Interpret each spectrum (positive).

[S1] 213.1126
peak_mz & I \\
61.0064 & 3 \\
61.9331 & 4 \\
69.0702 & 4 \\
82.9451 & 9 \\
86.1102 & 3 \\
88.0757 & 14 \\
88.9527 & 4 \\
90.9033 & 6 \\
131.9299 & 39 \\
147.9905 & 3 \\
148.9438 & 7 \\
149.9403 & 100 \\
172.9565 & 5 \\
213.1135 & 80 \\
Reads as inorganic or metal-containing ion. tR 7.3 min.

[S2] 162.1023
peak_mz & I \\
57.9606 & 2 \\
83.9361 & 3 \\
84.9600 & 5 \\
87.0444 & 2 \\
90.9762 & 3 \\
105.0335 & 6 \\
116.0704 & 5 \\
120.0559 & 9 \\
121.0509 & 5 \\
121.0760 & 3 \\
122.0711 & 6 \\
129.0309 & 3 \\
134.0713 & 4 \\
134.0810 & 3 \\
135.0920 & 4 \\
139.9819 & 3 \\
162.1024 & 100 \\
Ion formula C9H12N3+; adduct and structure open. A better scan would help confirm this. tR 7.2 min.

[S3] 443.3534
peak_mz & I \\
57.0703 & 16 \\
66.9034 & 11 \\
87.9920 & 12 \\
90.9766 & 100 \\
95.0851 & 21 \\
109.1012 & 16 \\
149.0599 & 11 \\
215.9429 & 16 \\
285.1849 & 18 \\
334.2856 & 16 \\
Tentative composition C29H47O3+. A better scan would help confirm this. tR 7.2 min.

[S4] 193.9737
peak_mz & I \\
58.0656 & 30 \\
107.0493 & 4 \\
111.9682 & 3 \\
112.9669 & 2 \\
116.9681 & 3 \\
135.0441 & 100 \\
Reads as inorganic or metal-containing ion. A better scan would help confirm this. tR 7.3 min.

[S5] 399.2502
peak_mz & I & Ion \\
55.0548 & 16 & C4H7+ \\
57.0704 & 60 & C4H9+ from *CCCC \\
71.0859 & 14 & C5H11+ \\
83.0856 & 10 & C6H11+ \\
85.1013 & 10 & C6H13+ \\
90.9764 & 16 &  \\
101.0963 & 33 & C6H13O+ from *CCOCCCC \\
129.0546 & 18 & C6H9O3+ \\
143.0100 & 10 & C2H8O5P+ \\
143.9557 & 9 &  \\
199.0733 & 66 & C6H16O5P+ \\
287.1231 & 13 &  \\
299.1595 & 19 &  \\
311.2937 & 100 &  \\
Likely Tri(butoxyethyl)phosphate, CCCCOCCOP(=O)(OCCOCCCC)OCCOCCCC (C18H39O7P, [M+H]+). Likely class: Organic phosphoric acids and derivatives. tR 7.3 min.
Possible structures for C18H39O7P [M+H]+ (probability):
  Tri(butoxyethyl)phosphate, CCCCOCCOP(=O)(OCCOCCCC)OCCOCCCC 0.74
  something else 0.26

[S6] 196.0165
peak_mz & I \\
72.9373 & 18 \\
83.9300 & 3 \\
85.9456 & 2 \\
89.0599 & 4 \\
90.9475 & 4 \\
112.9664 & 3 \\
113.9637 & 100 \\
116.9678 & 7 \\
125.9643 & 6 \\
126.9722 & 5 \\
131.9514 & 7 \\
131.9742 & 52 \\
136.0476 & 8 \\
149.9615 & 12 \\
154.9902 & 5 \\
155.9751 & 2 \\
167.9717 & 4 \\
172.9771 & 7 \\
Reads as inorganic or metal-containing ion. tR 7.2 min.

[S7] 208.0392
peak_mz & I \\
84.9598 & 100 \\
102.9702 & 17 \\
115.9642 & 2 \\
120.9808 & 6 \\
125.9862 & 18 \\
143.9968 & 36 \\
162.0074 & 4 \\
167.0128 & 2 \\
Reads as calcium adduct ion (CaC7H10N3O2+). tR 7.2 min.

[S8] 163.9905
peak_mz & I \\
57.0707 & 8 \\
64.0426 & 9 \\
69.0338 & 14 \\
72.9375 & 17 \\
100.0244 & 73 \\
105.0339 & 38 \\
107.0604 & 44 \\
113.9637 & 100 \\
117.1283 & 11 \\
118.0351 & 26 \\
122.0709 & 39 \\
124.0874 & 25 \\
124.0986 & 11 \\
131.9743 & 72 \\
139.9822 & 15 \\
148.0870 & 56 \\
Reads as iron adduct ion (FeC5H6N3+). A better scan would help confirm this. tR 7.3 min.

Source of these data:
Source: Mus musculus
MS platform: Q Exactive
Preparation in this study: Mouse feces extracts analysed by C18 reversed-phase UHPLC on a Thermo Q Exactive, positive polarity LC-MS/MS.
Material: feces
Genotype: Fpr1 knockout
Medium: normal chow diet
Title: SEED - Fpr1
Tags: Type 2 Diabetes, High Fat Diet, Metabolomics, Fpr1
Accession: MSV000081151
